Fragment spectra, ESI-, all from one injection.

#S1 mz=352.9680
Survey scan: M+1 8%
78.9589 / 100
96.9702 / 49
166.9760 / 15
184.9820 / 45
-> Ion formula probably C6H11O13P2-. (p = 0.64). Elutes at 7.9 min.
Fragment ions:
  78.9589 O3P-
  96.9702 H2O4P-
  166.9760 C3H4O6P- (loss of C3H7O7P)

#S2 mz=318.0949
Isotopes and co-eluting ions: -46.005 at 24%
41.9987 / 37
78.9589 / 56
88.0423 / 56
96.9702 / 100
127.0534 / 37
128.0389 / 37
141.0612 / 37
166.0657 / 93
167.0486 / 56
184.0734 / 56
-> Ion formula probably C11H16N3O8-. This scan alone may not settle the call. Some main peaks are unassigned, so the spectrum may be mixed. Elutes at 7.9 min.

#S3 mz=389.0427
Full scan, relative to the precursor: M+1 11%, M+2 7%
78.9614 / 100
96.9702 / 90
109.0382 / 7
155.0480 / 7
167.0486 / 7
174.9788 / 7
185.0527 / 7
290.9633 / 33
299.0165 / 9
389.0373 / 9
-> Ion formula probably C10H18N2O10PS-. Another ion of the same compound would help confirm this. Elutes at 7.9 min.

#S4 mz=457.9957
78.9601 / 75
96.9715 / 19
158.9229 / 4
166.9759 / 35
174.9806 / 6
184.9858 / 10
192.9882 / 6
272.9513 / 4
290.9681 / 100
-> Reads as inorganic or metal-containing ion. (p = 0.80). Elutes at 7.9 min.

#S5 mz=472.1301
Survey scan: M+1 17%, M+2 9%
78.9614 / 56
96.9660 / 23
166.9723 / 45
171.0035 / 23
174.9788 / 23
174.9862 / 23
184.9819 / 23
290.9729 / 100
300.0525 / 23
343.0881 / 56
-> Neutral losses: C5H7NO3 to 343.0881. Elutes at 7.9 min.

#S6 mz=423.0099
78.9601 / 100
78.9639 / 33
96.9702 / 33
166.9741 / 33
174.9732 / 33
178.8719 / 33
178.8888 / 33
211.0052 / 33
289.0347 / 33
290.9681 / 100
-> Reads as inorganic or metal-containing ion. (p = 0.65) The spectrum may be mixed. Elutes at 7.9 min.

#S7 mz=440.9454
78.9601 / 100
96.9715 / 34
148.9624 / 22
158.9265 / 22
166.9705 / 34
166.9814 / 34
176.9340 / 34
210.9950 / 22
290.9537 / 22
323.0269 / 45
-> Reads as inorganic or metal-containing ion. (p = 0.65) The spectrum may be mixed. Elutes at 7.9 min.

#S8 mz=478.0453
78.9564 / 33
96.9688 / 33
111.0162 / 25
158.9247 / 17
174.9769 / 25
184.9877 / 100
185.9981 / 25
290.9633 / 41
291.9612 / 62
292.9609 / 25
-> Reads as inorganic or metal-containing ion. (p = 0.65) The spectrum may be mixed. Elutes at 7.9 min.

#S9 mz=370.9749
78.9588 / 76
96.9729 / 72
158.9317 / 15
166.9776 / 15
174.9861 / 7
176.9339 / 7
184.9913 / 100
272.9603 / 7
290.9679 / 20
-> Reads as inorganic or metal-containing ion. (p = 0.65). Elutes at 7.9 min.

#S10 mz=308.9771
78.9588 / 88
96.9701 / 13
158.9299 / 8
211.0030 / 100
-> Composition C5H11O11P2-; not identified further. This scan alone may not settle the call. (p = 0.95). Elutes at 7.9 min.
Fragment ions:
  78.9588 O3P-
  96.9701 H2O4P-

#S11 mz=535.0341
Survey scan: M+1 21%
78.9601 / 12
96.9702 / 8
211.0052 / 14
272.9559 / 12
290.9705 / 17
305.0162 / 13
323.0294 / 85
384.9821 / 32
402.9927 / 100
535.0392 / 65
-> Likely formula C14H22N2O16P2 ([M-H]-, ion C14H21N2O16P2-). This scan alone may not settle the call. (p = 0.93). Elutes at 8.0 min.
Possible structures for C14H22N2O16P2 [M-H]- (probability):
  UDP-xylose, O=c1nc(O)ccn1C1OC(COP(=O)(O)OP(=O)(O)OC2OCC(O)C(O)C2O)C(O)C1O: 30%
  O=c1ccn(C2OC(COP(=O)(O)OP(=O)(O)OC3OC(CO)C(O)C3O)C(O)C2O)c(=O)[nH]1: 19%
  Uridine 5'-(alpha-apio-furanosyl pyrophosphate), O=c1ccn(C2OC(COP(=O)(O)OP(=O)(O)OC3OCC(O)(CO)C3O)C(O)C2O)c(=O)[nH]1: 7%
  O=c1ccn(C2OC(COP(=O)(O)OP(=O)(O)OCC3OC(O)C(O)C3O)C(O)C2O)c(=O)[nH]1: 3%
  something else: 41%
Fragment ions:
  78.9601 O3P-
  96.9702 H2O4P-
  402.9927 C9H13N2O12P2- (loss of C5H8O4)
  535.0392 precursor

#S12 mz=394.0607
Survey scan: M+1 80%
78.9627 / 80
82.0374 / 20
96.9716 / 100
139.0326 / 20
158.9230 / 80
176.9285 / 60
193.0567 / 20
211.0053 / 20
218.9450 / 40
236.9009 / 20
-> Reads as inorganic or metal-containing ion. (p = 0.65). Elutes at 8.0 min.

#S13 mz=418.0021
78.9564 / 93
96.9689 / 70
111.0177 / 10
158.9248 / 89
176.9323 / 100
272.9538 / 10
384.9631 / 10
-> Likely formula C9H15N3O12P2 ([M-H]-, ion C9H14N3O12P2-). Some main peaks are unassigned, so the spectrum may be mixed. Elutes at 8.0 min.

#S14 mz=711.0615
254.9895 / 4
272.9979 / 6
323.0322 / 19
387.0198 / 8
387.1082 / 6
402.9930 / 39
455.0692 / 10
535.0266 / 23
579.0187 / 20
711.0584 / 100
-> Neutral losses: C5H8O4 to 579.0187, C6H8O6 to 535.0266. Elutes at 8.0 min.

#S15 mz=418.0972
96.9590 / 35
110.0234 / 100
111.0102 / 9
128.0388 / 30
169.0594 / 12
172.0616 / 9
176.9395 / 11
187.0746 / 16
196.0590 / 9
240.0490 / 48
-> No annotation. The spectrum may be mixed. Elutes at 8.1 min.

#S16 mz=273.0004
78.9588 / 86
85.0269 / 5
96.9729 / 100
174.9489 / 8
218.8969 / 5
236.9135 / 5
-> Reads as inorganic or metal-containing ion. (p = 0.80). Elutes at 8.1 min.

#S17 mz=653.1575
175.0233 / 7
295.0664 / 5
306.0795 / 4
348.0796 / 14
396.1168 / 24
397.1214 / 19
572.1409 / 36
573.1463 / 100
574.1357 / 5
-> Ranked ion formulas (unconfirmed): C26H29N4O16- (89% of fragment height). Elutes at 8.1 min.

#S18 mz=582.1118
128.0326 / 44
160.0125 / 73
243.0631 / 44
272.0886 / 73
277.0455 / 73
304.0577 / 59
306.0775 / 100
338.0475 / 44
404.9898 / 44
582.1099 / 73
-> Not annotated. Elutes at 8.1 min.

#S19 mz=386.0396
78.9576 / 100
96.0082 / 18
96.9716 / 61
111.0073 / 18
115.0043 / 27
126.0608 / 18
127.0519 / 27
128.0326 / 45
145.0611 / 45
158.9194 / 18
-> Reads as inorganic or metal-containing ion. (p = 0.80). Elutes at 8.1 min.

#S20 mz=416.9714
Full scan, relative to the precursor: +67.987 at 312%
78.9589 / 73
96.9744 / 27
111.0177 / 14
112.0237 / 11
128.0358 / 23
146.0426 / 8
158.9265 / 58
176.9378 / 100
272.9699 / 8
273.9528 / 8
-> Reads as inorganic or metal-containing ion. (p = 0.65). Elutes at 8.1 min.

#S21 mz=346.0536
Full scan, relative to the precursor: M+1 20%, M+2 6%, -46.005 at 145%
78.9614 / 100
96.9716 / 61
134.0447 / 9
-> Composition C10H13N5O7P-; not identified further. Some main peaks are unassigned, so the spectrum may be mixed. Elutes at 8.2 min.

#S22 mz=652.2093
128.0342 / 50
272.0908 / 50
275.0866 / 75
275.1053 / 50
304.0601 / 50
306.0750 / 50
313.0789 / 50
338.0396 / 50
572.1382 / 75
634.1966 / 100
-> Neutral losses: H2O to 634.1966. Ranked ion formulas (unconfirmed): C37H35NO8P- (93% of fragment height). Elutes at 8.2 min.

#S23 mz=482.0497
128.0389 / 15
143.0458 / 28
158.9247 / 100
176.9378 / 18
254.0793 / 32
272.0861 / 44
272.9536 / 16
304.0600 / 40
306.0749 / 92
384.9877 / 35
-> Likely formula C11H19N3O7S2 ([M+CF3COO]-, ion C13H19F3N3O9S2-). Another ion of the same compound would help confirm this. (p = 0.80). Elutes at 8.2 min.

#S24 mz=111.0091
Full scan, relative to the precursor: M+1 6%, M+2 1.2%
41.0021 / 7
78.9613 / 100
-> Composition C5H3O3-; not identified further. Some main peaks are unassigned, so the spectrum may be mixed. Elutes at 8.3 min.

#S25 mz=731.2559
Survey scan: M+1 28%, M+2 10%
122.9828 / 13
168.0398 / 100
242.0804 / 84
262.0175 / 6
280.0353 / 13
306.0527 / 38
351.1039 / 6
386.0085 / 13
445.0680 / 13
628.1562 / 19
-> Ranked ion formulas (unconfirmed): C37H39N4O12- (85% of fragment height). Elutes at 8.3 min.

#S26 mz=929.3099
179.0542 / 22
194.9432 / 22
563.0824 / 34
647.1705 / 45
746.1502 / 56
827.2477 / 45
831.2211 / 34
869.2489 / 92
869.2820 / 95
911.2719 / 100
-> Neutral losses: C2H4O2 to 869.2820. Elutes at 8.3 min.

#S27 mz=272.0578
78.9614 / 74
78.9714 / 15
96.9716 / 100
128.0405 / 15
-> Reads as inorganic or metal-containing ion. (p = 0.65). Elutes at 8.4 min.

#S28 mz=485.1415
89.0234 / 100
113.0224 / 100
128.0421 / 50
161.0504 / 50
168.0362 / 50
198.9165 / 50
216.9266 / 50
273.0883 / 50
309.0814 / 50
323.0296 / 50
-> Small ions: 89.0234 C3H5O3-. Elutes at 8.4 min.

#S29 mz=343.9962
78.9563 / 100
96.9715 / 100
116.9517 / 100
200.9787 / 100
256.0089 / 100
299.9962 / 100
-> Reads as inorganic or metal-containing ion. (p = 0.65). Elutes at 8.6 min.

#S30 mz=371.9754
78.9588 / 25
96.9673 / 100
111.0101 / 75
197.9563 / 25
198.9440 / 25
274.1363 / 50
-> Reads as inorganic or metal-containing ion. (p = 0.65) The spectrum may be mixed. Elutes at 8.6 min.

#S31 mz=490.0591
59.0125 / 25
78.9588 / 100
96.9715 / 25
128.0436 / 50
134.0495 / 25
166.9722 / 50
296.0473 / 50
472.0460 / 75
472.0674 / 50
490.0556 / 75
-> Neutral losses: H2O to 472.0460. Small ions: 59.0125 C2H3O2-. Elutes at 8.7 min.

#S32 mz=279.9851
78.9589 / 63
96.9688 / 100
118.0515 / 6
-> Reads as inorganic or metal-containing ion. (p = 0.65) The spectrum may be mixed. Elutes at 8.7 min.

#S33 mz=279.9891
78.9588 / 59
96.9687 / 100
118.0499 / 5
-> Reads as inorganic or metal-containing ion. (p = 0.65). Elutes at 8.8 min.

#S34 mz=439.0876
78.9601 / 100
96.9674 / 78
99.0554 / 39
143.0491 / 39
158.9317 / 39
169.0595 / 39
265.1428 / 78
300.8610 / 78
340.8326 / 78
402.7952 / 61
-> Unassigned. The spectrum may be mixed. Elutes at 9.5 min.

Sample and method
Organism or sample type: Homo sapiens
Acquired on: ABI Sciex 6600 TripleTOF
Study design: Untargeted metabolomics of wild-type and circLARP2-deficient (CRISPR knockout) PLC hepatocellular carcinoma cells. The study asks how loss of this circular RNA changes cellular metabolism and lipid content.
Material: Cultured cells
Genotype: circLARP2 knockout
Strain: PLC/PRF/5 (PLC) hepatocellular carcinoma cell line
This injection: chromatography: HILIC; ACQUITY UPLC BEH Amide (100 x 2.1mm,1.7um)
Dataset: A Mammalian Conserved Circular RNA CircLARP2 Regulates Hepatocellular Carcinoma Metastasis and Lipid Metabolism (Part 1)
